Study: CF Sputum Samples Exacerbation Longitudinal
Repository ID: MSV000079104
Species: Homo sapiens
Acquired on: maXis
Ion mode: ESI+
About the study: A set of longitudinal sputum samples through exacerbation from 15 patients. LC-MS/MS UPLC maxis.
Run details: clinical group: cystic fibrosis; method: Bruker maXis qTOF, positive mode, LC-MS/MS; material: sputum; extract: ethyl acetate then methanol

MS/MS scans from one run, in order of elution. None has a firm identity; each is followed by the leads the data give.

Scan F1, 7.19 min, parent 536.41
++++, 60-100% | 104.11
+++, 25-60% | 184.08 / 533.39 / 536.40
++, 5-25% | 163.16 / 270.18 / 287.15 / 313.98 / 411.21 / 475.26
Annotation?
Ion formula probably C28H59NO6P+.

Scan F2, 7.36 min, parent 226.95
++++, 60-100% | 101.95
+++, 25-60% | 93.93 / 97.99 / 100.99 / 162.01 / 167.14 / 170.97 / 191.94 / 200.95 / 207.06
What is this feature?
Likely inorganic or metal-containing ion.

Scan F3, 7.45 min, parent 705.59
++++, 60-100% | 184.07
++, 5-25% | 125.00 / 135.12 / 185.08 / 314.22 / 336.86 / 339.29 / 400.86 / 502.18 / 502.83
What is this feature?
Ion C39H82N2O6P+, likely [M+H]+ of C39H81N2O6P; structure open.
